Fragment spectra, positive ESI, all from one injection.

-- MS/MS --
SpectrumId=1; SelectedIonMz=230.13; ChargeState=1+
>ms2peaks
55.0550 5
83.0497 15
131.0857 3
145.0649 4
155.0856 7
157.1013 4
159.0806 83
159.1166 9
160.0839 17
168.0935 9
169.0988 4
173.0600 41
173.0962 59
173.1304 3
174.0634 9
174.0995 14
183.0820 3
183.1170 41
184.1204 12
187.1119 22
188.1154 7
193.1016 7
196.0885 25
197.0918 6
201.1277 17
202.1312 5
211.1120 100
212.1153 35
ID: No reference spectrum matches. Formula: undetermined. Fragments with one fitting formula: 155.0856 C12H11+, 83.0497 C5H7O+, 55.0550 C4H7+. It comes off at 5.6 min.

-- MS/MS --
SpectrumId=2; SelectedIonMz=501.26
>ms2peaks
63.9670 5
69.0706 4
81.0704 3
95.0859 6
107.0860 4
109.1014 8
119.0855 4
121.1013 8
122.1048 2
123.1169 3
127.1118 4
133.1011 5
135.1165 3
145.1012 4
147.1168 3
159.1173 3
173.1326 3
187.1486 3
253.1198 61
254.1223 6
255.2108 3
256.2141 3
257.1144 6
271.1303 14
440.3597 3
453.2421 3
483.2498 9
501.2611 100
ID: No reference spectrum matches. Formula: undetermined. Fragments with one fitting formula: 119.0855 C9H11+, 109.1014 C8H13+, 107.0860 C8H11+, 95.0859 C7H11+, 69.0706 C5H9+. It comes off at 5.2 min.

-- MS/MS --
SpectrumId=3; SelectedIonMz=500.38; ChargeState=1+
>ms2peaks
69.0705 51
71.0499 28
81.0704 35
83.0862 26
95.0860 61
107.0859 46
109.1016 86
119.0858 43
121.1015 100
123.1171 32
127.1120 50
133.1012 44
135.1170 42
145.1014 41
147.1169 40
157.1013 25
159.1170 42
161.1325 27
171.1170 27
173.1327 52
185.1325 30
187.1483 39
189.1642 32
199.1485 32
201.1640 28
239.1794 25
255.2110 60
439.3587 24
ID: Ion formula C32H51O4+; adduct and structure open. What was isolated is the M+1 isotope of that ion. It comes off at 5.2 min.

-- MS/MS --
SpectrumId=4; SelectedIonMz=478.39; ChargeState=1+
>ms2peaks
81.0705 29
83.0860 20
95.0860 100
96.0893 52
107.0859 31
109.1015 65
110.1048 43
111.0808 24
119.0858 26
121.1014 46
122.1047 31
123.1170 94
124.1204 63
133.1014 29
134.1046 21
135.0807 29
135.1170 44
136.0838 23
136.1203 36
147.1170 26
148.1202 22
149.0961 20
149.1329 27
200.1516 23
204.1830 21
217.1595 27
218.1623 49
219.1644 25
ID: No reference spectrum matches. Formula: undetermined. Fragments with one fitting formula: 135.0807 C9H11O+, 119.0858 C9H11+, 111.0808 C7H11O+, 109.1015 C8H13+, 107.0859 C8H11+, 95.0860 C7H11+, 83.0860 C6H11+, 81.0705 C6H9+. It comes off at 5.4 min.

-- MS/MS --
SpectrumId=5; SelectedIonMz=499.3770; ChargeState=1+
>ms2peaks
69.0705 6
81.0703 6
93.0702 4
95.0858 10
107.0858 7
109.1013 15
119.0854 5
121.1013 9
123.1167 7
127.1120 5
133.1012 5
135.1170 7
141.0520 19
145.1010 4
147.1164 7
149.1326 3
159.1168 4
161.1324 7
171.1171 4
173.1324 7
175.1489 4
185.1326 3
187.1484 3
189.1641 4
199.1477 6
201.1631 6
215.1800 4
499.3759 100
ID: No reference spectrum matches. Formula: undetermined. Fragments with one fitting formula: 171.1171 C13H15+, 127.1120 C8H15O+, 119.0854 C9H11+, 109.1013 C8H13+, 107.0858 C8H11+, 95.0858 C7H11+, 93.0702 C7H9+, 81.0703 C6H9+, 69.0705 C5H9+. It comes off at 5.9 min.

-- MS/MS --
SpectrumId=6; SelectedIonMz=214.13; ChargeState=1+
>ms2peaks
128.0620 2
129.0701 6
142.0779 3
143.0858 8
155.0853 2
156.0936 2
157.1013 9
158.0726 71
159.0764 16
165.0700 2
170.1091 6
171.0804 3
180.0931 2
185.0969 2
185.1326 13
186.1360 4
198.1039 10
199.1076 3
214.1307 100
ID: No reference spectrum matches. Formula: undetermined. It comes off at 5.3 min.

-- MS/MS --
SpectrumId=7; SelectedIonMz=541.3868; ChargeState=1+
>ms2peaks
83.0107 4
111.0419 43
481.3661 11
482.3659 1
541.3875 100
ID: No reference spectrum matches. Formula: undetermined. It comes off at 6.0 min.

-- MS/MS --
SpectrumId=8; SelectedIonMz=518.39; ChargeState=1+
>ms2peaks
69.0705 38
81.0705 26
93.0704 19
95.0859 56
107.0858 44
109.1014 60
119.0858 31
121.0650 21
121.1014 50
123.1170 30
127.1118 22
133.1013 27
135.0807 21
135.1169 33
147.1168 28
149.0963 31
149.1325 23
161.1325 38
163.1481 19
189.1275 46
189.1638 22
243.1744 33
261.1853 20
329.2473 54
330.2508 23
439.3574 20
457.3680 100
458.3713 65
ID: Tentative composition C32H53O5+. What was isolated is the M+1 isotope of that ion. It comes off at 5.6 min.

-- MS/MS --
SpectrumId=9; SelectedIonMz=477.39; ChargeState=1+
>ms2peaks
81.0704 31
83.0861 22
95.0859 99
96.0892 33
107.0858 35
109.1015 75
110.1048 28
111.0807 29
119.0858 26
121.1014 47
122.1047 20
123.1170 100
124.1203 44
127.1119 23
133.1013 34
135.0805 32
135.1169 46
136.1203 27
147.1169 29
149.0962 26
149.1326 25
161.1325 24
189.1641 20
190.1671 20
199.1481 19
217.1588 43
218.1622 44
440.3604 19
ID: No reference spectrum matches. Formula: undetermined. Fragments with one fitting formula: 127.1119 C8H15O+, 119.0858 C9H11+, 111.0807 C7H11O+, 109.1015 C8H13+, 107.0858 C8H11+, 95.0859 C7H11+, 83.0861 C6H11+, 81.0704 C6H9+. It comes off at 5.3 min.

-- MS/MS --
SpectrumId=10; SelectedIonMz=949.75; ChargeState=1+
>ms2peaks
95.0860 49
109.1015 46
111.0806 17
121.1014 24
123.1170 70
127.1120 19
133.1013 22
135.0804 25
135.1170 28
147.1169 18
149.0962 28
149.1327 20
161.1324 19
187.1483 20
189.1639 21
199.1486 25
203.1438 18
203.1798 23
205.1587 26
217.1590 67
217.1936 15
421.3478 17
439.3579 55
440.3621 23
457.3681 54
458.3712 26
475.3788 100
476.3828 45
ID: Possibly a dimer of the ion at 475.3788. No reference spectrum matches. Formula: undetermined. Fragments with one fitting formula: 127.1120 C8H15O+, 111.0806 C7H11O+, 109.1015 C8H13+, 95.0860 C7H11+. It comes off at 5.4 min.

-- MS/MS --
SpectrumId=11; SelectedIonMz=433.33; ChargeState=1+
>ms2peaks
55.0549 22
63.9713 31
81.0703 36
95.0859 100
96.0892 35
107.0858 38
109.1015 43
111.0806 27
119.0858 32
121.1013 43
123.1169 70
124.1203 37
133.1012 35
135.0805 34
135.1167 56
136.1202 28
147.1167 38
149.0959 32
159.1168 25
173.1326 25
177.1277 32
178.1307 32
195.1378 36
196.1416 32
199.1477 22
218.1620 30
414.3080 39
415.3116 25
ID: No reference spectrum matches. Formula: undetermined. Fragments with one fitting formula: 119.0858 C9H11+, 111.0806 C7H11O+, 109.1015 C8H13+, 107.0858 C8H11+, 95.0859 C7H11+, 81.0703 C6H9+, 55.0549 C4H7+. It comes off at 5.1 min.

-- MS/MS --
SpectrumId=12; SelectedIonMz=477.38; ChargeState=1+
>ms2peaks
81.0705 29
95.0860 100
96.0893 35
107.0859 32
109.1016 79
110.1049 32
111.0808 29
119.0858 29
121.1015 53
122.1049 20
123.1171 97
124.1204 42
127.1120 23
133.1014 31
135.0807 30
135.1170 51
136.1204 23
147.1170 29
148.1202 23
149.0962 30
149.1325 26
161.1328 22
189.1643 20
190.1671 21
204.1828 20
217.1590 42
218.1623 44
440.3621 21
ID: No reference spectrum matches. Formula: undetermined. Fragments with one fitting formula: 135.0807 C9H11O+, 127.1120 C8H15O+, 119.0858 C9H11+, 111.0808 C7H11O+, 109.1016 C8H13+, 107.0859 C8H11+, 95.0860 C7H11+, 81.0705 C6H9+. It comes off at 5.4 min.

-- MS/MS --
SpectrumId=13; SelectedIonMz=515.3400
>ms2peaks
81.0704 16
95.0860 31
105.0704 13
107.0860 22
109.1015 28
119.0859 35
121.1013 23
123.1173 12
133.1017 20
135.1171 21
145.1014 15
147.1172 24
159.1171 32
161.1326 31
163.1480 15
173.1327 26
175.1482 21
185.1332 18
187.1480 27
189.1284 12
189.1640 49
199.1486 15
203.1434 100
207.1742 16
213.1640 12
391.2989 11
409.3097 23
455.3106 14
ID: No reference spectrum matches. Formula: undetermined. Fragments with one fitting formula: 163.1480 C12H19+, 119.0859 C9H11+, 109.1015 C8H13+, 107.0860 C8H11+, 105.0704 C8H9+, 95.0860 C7H11+, 81.0704 C6H9+. It comes off at 5.6 min.

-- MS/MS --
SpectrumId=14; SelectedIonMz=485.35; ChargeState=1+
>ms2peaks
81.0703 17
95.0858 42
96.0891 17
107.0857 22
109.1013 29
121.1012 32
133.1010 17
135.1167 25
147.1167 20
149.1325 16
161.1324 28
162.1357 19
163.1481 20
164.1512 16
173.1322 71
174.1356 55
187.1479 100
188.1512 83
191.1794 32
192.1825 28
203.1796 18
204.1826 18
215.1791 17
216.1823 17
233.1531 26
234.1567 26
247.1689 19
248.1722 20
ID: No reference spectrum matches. Formula: undetermined. Fragments with one fitting formula: 163.1481 C12H19+, 109.1013 C8H13+, 107.0857 C8H11+, 95.0858 C7H11+, 81.0703 C6H9+. It comes off at 6.1 min.

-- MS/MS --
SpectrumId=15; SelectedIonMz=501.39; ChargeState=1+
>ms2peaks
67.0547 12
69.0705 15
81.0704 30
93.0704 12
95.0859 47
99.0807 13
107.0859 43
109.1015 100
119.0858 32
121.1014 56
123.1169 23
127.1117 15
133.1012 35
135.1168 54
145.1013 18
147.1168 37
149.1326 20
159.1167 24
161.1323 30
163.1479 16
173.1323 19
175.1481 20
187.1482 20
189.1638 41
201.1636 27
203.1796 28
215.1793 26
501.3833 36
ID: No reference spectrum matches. Formula: undetermined. Fragments with one fitting formula: 163.1479 C12H19+, 119.0858 C9H11+, 109.1015 C8H13+, 107.0859 C8H11+, 99.0807 C6H11O+, 95.0859 C7H11+, 93.0704 C7H9+, 81.0704 C6H9+, 69.0705 C5H9+, 67.0547 C5H7+. It comes off at 6.0 min.

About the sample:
Species: Euphorbiaceae
Mass spectrometer: Q-Exactive Plus
Preparation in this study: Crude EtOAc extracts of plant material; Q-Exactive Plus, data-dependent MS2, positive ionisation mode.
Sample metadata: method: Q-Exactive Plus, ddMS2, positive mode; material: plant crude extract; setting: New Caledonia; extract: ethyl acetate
Title: New Caledonian Euphorbiaceae part1
